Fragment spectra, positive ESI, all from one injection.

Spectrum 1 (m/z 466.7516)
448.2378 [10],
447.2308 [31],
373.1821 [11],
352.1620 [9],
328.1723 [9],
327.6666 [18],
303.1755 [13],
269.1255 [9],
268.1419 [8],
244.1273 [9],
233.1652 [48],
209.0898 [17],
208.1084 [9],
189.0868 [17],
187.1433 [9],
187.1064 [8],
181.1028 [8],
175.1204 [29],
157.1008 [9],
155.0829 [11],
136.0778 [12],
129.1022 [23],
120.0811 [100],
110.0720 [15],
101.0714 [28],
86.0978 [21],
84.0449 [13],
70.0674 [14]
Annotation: Fragments with one fitting formula: 120.0811 C8H10N+, 101.0714 C4H9N2O+, 84.0449 C4H6NO+. Possible markers: 120.0811 (phenylalanine immonium). Eluted at 2.7 min.

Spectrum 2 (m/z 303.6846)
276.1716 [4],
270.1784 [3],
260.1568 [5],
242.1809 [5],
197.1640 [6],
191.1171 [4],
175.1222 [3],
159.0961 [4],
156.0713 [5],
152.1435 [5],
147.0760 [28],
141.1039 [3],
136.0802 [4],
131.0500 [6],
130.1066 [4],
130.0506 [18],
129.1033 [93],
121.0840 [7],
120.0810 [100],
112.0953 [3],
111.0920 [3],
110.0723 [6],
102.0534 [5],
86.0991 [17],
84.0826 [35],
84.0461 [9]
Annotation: No annotation. Eluted at 2.8 min.

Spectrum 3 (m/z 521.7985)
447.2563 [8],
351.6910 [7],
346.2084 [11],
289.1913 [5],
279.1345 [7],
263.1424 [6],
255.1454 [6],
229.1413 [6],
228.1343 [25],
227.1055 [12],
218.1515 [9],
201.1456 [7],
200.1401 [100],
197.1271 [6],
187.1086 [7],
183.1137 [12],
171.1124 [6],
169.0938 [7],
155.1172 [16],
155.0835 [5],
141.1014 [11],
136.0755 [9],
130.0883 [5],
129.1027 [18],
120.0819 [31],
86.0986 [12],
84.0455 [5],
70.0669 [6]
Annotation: Fragments with one fitting formula: 120.0819 C8H10N+, 84.0455 C4H6NO+. Possible markers: 120.0819 (phenylalanine immonium). Eluted at 2.9 min.

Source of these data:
Organism: Mus musculus
Acquired on: impact
Study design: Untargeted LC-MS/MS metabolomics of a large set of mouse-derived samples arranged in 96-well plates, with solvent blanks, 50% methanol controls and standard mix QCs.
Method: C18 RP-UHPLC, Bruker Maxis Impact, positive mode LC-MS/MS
